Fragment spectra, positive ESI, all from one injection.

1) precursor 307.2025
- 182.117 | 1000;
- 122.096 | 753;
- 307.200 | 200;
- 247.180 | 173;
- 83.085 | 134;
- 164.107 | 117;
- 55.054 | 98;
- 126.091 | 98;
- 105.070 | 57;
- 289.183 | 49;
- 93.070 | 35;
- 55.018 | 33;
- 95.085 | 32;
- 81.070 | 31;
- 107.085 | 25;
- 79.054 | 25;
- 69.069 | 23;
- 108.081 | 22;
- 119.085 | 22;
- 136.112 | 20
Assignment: Best ion formula, uncertain: C17H27N2O3+. (p = 0.51). Retention time: 5.3 min.
Fragment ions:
  m/z 55.054 C4H7+
  m/z 83.085 C6H11+
  m/z 105.070 C8H9+
  m/z 122.096 C8H12N+
  m/z 126.091 C7H12NO+
  m/z 164.107 C10H14NO+
  m/z 182.117 C10H16NO2+
  m/z 247.180 C15H23N2O+
  m/z 307.200 precursor

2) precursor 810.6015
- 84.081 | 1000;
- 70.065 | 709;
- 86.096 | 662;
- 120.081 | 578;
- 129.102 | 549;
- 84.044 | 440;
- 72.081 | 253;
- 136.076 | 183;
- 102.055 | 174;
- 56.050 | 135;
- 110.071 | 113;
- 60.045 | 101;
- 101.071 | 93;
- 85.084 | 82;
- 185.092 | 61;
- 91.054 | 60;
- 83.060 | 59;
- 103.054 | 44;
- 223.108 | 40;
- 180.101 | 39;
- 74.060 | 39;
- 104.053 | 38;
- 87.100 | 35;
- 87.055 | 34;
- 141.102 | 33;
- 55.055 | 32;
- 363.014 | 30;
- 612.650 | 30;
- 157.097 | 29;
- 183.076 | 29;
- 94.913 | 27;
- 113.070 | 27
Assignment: Ion C46H85NO8P+, likely [M+H]+ of C46H84NO8P; structure open. Likely class: Glycerophospholipids. A better scan would help confirm this. (p = 0.82). Retention time: 5.3 min.
Fragment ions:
  m/z 56.050 C3H6N+
  m/z 60.045 C2H6NO+
  m/z 70.065 C4H8N+
  m/z 72.081 C4H10N+
  m/z 84.044 C4H6NO+
  m/z 84.081 C5H10N+
  m/z 86.096 C5H12N+
  m/z 91.054 C7H7+
  m/z 102.055 C4H8NO2+
  m/z 103.054 C8H7+
  m/z 120.081 C8H10N+
  m/z 136.076 C8H10NO+

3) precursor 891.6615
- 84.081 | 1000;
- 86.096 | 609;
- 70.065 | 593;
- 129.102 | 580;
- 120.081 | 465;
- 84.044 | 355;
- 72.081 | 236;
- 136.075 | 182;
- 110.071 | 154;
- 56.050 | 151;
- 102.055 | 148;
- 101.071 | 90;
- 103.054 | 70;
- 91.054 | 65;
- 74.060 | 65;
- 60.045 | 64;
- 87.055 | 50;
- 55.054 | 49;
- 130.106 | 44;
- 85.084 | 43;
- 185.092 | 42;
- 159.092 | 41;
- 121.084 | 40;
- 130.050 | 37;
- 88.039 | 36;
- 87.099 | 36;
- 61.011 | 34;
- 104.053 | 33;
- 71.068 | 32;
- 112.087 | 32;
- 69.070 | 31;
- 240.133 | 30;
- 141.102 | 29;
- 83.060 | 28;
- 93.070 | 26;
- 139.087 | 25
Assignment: Small ions: 136.075 C8H10NO+, 129.102 C6H13N2O+, 120.081 C8H10N+, 110.071 C5H8N3+, 103.054 C8H7+, 102.055 C4H8NO2+, 101.071 C4H9N2O+, 91.054 C7H7+, 86.096 C5H12N+, 84.081 C5H10N+, 84.044 C4H6NO+, 74.060 C3H8NO+, 72.081 C4H10N+, 70.065 C4H8N+, 60.045 C2H6NO+, 56.050 C3H6N+. Retention time: 5.3 min.

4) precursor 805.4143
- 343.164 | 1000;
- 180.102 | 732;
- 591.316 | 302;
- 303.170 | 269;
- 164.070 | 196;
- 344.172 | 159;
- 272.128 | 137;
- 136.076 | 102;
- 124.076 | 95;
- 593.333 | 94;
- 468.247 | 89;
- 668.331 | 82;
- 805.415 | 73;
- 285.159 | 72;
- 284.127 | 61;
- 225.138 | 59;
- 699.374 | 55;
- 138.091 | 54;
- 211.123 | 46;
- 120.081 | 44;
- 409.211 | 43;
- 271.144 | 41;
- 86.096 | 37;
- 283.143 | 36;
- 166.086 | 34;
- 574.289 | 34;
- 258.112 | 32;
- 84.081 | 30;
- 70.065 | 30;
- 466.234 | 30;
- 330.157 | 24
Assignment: Small ions: 138.091 C8H12NO+, 136.076 C8H10NO+, 124.076 C7H10NO+. Retention time: 5.4 min.

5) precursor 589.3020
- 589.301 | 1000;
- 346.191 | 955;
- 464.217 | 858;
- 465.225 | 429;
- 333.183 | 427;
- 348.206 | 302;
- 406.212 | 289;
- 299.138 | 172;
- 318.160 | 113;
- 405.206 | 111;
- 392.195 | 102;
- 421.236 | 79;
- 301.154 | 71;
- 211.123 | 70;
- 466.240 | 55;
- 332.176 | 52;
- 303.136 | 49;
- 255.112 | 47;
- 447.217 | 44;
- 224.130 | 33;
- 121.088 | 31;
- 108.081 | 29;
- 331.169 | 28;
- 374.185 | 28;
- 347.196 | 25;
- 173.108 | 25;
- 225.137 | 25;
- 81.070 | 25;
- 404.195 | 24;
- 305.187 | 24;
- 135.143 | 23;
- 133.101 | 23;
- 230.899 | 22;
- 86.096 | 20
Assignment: Ion C33H41N4O6+, likely [M+H]+ of C33H40N4O6; structure open. Likely class: Tetrapyrroles and derivatives. (p = 0.85). Retention time: 5.4 min.
Fragment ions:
  m/z 211.123 C14H15N2+
  m/z 255.112 C15H15N2O2+
  m/z 299.138 C17H19N2O3+
  m/z 301.154 C17H21N2O3+
  m/z 318.160 C20H20N3O+
  m/z 333.183 C21H23N3O+•
  m/z 346.191 C22H24N3O+
  m/z 348.206 C22H26N3O+
  m/z 392.195 C20H28N2O6+•
  m/z 405.206 C26H29O4+
  m/z 406.212 C24H28N3O3+
  m/z 447.217 C28H31O5+
  m/z 464.217 C26H30N3O5+
  m/z 589.301 precursor
Structure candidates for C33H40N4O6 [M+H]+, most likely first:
  CC=C1C(=CC2=NC(=Cc3[nH]c(CC4NC(=O)C(CC)=C4C)c(C)c3CCC(=O)O)C(CCC(=O)O)=C2C)NC(=O)C1C (in silico) 0.10
  other 0.90

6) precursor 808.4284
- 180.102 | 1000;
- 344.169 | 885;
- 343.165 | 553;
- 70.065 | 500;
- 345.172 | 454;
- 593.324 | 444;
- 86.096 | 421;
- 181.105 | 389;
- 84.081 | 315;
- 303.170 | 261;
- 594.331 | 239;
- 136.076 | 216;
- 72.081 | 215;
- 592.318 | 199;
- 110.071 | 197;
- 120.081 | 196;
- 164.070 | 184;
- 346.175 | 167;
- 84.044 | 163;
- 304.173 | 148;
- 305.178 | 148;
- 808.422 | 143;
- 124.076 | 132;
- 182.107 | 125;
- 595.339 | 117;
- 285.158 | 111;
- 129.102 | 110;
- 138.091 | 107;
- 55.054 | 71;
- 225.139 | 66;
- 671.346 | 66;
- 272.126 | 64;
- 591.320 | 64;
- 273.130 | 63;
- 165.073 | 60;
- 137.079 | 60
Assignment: Small ions: 138.091 C8H12NO+, 136.076 C8H10NO+, 129.102 C6H13N2O+, 124.076 C7H10NO+, 120.081 C8H10N+, 110.071 C5H8N3+, 86.096 C5H12N+, 84.081 C5H10N+, 84.044 C4H6NO+, 72.081 C4H10N+, 70.065 C4H8N+, 55.054 C4H7+. Retention time: 5.4 min.

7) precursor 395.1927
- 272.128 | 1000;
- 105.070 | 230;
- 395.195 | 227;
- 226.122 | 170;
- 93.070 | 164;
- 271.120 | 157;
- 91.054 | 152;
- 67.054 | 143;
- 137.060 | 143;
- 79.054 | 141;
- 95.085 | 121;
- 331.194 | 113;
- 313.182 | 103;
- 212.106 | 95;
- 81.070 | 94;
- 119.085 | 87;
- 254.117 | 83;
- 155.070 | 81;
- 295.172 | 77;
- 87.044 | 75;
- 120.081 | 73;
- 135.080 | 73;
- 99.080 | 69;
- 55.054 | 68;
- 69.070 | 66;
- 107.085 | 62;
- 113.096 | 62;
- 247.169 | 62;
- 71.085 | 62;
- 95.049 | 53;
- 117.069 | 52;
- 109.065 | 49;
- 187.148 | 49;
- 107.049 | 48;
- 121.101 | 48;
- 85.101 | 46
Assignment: Small ions: 155.070 C8H11O3+, 137.060 C8H9O2+, 135.080 C9H11O+, 120.081 C8H10N+, 119.085 C9H11+, 117.069 C9H9+, 113.096 C7H13O+, 107.085 C8H11+, 105.070 C8H9+, 99.080 C6H11O+, 95.085 C7H11+, 95.049 C6H7O+, 93.070 C7H9+, 91.054 C7H7+, 87.044 C4H7O2+, 81.070 C6H9+, 79.054 C6H7+, 71.085 C5H11+, 69.070 C5H9+, 67.054 C5H7+, 55.054 C4H7+. Tentative formulas, best first: C18H27N4O6+ (88% of fragment height). Retention time: 5.4 min.

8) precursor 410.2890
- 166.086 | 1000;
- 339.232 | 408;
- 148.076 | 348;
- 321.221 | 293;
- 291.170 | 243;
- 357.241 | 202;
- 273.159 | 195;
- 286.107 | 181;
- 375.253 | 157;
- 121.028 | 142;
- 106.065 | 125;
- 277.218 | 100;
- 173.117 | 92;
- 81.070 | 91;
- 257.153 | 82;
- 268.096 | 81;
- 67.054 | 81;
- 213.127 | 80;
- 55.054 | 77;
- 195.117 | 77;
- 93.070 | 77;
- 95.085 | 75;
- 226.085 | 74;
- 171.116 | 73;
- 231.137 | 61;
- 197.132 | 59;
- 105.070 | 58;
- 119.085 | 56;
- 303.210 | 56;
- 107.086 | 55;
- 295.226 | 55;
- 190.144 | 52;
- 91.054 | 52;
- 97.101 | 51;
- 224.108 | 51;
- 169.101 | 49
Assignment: Ion formula C23H40NO5+; adduct and structure open. A better scan would help confirm this. (p = 0.92). Retention time: 5.4 min.
Fragment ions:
  m/z 55.054 C4H7+
  m/z 67.054 C5H7+
  m/z 81.070 C6H9+
  m/z 91.054 C7H7+
  m/z 93.070 C7H9+
  m/z 95.085 C7H11+
  m/z 97.101 C7H13+
  m/z 105.070 C8H9+
  m/z 107.086 C8H11+
  m/z 119.085 C9H11+
  m/z 121.028 C7H5O2+
  m/z 166.086 C9H12NO2+
  m/z 169.101 C13H13+
  m/z 171.116 C13H15+
  m/z 173.117 C9H17O3+
  m/z 190.144 C9H20NO3+
  m/z 195.117 C15H15+
  m/z 197.132 C15H17+
  m/z 213.127 C15H17O+
  m/z 224.108 C15H14NO+
  m/z 295.226 C18H31O3+
  m/z 321.221 C23H29O+
  m/z 339.232 C23H31O2+
  m/z 357.241 C23H33O3+
  m/z 375.253 C23H35O4+

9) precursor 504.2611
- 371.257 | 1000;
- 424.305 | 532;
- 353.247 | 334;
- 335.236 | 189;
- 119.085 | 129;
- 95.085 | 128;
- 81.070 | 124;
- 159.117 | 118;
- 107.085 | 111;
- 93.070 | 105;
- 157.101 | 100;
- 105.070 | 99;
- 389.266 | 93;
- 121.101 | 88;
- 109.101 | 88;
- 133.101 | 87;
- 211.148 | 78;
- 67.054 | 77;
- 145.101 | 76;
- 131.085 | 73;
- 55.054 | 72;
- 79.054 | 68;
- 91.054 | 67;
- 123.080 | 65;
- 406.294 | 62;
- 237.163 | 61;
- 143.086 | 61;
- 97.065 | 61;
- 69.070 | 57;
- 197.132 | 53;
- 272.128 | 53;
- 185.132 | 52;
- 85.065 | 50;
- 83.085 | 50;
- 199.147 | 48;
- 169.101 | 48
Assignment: Ion formula C24H42NO8S+; adduct and structure open. Retention time: 5.4 min.

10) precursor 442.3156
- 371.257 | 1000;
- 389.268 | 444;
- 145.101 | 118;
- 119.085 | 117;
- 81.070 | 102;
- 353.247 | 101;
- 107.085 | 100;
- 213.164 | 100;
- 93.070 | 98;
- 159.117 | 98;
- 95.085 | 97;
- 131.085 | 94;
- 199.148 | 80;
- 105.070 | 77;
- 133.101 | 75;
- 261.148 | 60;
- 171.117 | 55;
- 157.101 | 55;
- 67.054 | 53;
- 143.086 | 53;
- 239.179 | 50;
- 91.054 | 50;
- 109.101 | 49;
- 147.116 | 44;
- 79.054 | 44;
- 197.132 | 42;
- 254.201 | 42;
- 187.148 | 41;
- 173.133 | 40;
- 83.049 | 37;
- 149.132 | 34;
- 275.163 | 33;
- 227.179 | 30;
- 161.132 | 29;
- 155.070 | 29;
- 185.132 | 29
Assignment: [M+NH4]+ of C24H40O6; a weak lead is alpha-Phocaecholic acid, CC(CC(O)C(=O)O)C1CCC2C3C(O)CC4CC(O)CCC4(C)C3CC(O)C12C or something close to it. Likely class: Steroids and steroid derivatives. (p = 0.52). Retention time: 5.5 min.
Fragment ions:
  m/z 67.054 C5H7+
  m/z 79.054 C6H7+
  m/z 81.070 C6H9+
  m/z 91.054 C7H7+
  m/z 93.070 C7H9+
  m/z 95.085 C7H11+
  m/z 105.070 C8H9+
  m/z 107.085 C8H11+
  m/z 109.101 C8H13+
  m/z 119.085 C9H11+
  m/z 131.085 C10H11+
  m/z 133.101 C10H13+
  m/z 143.086 C11H11+
  m/z 145.101 C11H13+
  m/z 147.116 C11H15+
  m/z 157.101 C12H13+
  m/z 159.117 C12H15+
  m/z 171.117 C13H15+
  m/z 187.148 C14H19+
  m/z 197.132 C15H17+
  m/z 199.148 C15H19+
  m/z 213.164 C16H21+
  m/z 239.179 C18H23+
  m/z 353.247 C24H33O2+
  m/z 371.257 C24H35O3+
  m/z 389.268 C24H37O4+
Structure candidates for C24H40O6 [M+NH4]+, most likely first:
  alpha-Phocaecholic acid, CC(CC(O)C(=O)O)C1CCC2C3C(O)CC4CC(O)CCC4(C)C3CC(O)C12C 0.30
  CC(CC(O)C(=O)O)C1CC(O)C2C3C(O)CC4CC(O)CCC4(C)C3CCC12C 0.11
  1b,3a,7b-Trihydroxy-5b-cholanoic acid, CC12CCC3C(C(O)CC4CC(O)CC(O)C43C)C1CCC2C(O)CCCC(=O)O 0.08
  CC(CCC(=O)O)C1CCC2C3C(O)CC4CC(O)CCC4(CO)C3CC(O)C12C 0.04
  CC(CCC(=O)O)C1(O)CCC2C3C(O)CC4CC(O)CCC4(C)C3CC(O)C21C 0.03
  other 0.44

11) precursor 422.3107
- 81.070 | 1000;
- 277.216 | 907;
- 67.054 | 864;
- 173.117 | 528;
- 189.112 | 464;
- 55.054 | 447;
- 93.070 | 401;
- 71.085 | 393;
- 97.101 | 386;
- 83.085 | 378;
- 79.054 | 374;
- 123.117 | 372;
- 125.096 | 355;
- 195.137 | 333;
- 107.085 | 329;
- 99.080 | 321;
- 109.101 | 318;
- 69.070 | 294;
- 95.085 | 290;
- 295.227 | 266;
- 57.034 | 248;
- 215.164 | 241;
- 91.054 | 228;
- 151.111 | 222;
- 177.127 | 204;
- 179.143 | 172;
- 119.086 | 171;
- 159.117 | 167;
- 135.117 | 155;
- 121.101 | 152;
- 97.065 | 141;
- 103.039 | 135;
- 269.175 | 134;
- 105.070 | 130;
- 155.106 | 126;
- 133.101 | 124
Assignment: Likely the lipid MG 18:1;O3 (C21H40O7, [M+NH4]+). (p = 0.83). Retention time: 5.5 min.
Fragment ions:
  m/z 55.054 C4H7+
  m/z 57.034 C3H5O+
  m/z 67.054 C5H7+
  m/z 69.070 C5H9+
  m/z 71.085 C5H11+
  m/z 79.054 C6H7+
  m/z 81.070 C6H9+
  m/z 83.085 C6H11+
  m/z 91.054 C7H7+
  m/z 93.070 C7H9+
  m/z 95.085 C7H11+
  m/z 97.065 C6H9O+
  m/z 97.101 C7H13+
  m/z 99.080 C6H11O+
  m/z 103.039 C4H7O3+
  m/z 105.070 C8H9+
  m/z 107.085 C8H11+
  m/z 109.101 C8H13+
  m/z 119.086 C9H11+
  m/z 121.101 C9H13+
  m/z 123.117 C9H15+
  m/z 125.096 C8H13O+
  m/z 133.101 C10H13+
  m/z 135.117 C10H15+
  m/z 151.111 C10H15O+
  m/z 155.106 C9H15O2+
  m/z 159.117 C12H15+
  m/z 173.117 C9H17O3+
  m/z 177.127 C12H17O+
  m/z 179.143 C12H19O+
  m/z 189.112 C9H17O4+
  m/z 195.137 C12H19O2+
  m/z 215.164 C12H23O3+
  m/z 277.216 C18H29O2+
  m/z 295.227 C18H31O3+

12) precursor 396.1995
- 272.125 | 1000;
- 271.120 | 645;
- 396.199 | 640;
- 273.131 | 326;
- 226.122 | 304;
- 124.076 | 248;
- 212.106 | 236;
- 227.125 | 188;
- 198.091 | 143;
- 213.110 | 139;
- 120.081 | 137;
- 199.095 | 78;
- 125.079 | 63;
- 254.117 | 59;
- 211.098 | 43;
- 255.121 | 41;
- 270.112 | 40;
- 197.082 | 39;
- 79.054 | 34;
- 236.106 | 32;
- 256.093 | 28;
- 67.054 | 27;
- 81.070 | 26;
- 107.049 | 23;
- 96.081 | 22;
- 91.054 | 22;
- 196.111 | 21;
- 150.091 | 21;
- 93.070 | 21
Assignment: Best ion formula, uncertain: C23H27N2O4+. What was isolated is the M+1 isotope of that ion. (p = 0.73). Retention time: 5.5 min.

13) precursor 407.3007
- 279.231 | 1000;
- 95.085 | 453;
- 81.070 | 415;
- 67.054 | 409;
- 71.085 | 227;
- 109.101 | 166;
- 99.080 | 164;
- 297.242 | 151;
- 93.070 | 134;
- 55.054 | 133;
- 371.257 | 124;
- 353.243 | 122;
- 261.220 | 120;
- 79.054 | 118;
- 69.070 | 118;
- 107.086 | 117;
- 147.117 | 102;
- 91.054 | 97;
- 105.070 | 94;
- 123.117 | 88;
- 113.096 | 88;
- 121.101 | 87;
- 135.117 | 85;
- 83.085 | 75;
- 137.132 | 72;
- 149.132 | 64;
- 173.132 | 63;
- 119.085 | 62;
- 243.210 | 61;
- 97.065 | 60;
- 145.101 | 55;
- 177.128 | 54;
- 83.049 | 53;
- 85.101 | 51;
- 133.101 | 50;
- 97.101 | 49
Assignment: Best ion formula, uncertain: C21H43O7+. (p = 0.65). Retention time: 5.6 min.
Fragment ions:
  m/z 55.054 C4H7+
  m/z 67.054 C5H7+
  m/z 69.070 C5H9+
  m/z 71.085 C5H11+
  m/z 79.054 C6H7+
  m/z 81.070 C6H9+
  m/z 83.049 C5H7O+
  m/z 83.085 C6H11+
  m/z 85.101 C6H13+
  m/z 91.054 C7H7+
  m/z 93.070 C7H9+
  m/z 95.085 C7H11+
  m/z 97.065 C6H9O+
  m/z 97.101 C7H13+
  m/z 99.080 C6H11O+
  m/z 105.070 C8H9+
  m/z 107.086 C8H11+
  m/z 109.101 C8H13+
  m/z 113.096 C7H13O+
  m/z 119.085 C9H11+
  m/z 121.101 C9H13+
  m/z 123.117 C9H15+
  m/z 133.101 C10H13+
  m/z 135.117 C10H15+
  m/z 137.132 C10H17+
  m/z 145.101 C11H13+
  m/z 147.117 C11H15+
  m/z 149.132 C11H17+
  m/z 173.132 C13H17+
  m/z 177.128 C12H17O+
  m/z 243.210 C18H27+
  m/z 261.220 C18H29O+
  m/z 279.231 C18H31O2+
  m/z 297.242 C18H33O3+

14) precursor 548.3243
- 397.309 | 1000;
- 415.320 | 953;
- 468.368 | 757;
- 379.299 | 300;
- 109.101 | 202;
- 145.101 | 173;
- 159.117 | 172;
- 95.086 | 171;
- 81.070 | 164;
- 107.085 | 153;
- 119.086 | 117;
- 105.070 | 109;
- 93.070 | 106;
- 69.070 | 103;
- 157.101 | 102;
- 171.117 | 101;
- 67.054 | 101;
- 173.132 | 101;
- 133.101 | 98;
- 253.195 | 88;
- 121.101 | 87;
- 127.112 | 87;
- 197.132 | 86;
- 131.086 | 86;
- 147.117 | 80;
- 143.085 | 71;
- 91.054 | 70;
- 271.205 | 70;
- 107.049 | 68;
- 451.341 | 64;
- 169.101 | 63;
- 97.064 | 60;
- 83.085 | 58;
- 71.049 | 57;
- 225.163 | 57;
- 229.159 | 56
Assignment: Ion formula C27H50NO8S+; adduct and structure open. (p = 1.00). Retention time: 5.6 min.
Fragment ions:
  m/z 67.054 C5H7+
  m/z 69.070 C5H9+
  m/z 71.049 C4H7O+
  m/z 81.070 C6H9+
  m/z 83.085 C6H11+
  m/z 91.054 C7H7+
  m/z 93.070 C7H9+
  m/z 95.086 C7H11+
  m/z 97.064 C6H9O+
  m/z 105.070 C8H9+
  m/z 107.049 C7H7O+
  m/z 107.085 C8H11+
  m/z 109.101 C8H13+
  m/z 119.086 C9H11+
  m/z 121.101 C9H13+
  m/z 127.112 C8H15O+
  m/z 131.086 C10H11+
  m/z 133.101 C10H13+
  m/z 143.085 C11H11+
  m/z 145.101 C11H13+
  m/z 147.117 C11H15+
  m/z 157.101 C12H13+
  m/z 159.117 C12H15+
  m/z 169.101 C13H13+
  m/z 171.117 C13H15+
  m/z 173.132 C13H17+
  m/z 197.132 C15H17+
  m/z 225.163 C17H21+
  m/z 229.159 C16H21O+
  m/z 253.195 C19H25+
  m/z 271.205 C19H27O+
  m/z 451.341 C27H47O5+
  m/z 468.368 C27H50NO5+

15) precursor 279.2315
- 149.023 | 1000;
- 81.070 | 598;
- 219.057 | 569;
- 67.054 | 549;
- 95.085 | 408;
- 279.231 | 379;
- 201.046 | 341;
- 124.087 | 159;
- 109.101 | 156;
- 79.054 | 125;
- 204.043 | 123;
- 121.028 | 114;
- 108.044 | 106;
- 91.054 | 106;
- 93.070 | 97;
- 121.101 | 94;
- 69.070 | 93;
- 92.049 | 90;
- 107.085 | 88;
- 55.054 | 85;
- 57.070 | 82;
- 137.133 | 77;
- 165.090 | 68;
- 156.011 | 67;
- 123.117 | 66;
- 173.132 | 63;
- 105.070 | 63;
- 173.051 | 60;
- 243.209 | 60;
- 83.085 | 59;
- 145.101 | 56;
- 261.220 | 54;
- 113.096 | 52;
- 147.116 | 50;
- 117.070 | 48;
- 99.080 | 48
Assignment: Ion formula C18H31O2+; adduct and structure open. Retention time: 5.7 min.

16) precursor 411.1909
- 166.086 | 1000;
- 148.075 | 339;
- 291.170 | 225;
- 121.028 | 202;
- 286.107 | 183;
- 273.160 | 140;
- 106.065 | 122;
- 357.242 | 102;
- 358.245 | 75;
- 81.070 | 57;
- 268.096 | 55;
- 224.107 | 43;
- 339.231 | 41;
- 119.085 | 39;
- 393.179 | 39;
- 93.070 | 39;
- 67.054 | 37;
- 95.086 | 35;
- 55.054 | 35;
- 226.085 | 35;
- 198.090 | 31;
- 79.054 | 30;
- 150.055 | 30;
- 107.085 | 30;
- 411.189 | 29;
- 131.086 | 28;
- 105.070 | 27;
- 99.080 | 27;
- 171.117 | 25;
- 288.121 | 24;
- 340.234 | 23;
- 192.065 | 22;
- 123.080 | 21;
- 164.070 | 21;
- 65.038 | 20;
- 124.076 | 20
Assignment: Ion C23H27N2O5+, likely [M+H]+ of C23H26N2O5; structure open. (p = 0.83). Retention time: 5.7 min.
Fragment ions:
  m/z 81.070 C6H9+
  m/z 106.065 C7H8N+
  m/z 121.028 C7H5O2+
  m/z 148.075 C9H10NO+
  m/z 166.086 C9H12NO2+
  m/z 224.107 C15H14NO+
  m/z 268.096 C16H14NO3+
  m/z 273.160 C16H21N2O2+
  m/z 286.107 C16H16NO4+
  m/z 291.170 C16H23N2O3+
  m/z 411.189 precursor

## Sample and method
Sample origin: Mus musculus
Mass spectrometer: Q Exactive
Study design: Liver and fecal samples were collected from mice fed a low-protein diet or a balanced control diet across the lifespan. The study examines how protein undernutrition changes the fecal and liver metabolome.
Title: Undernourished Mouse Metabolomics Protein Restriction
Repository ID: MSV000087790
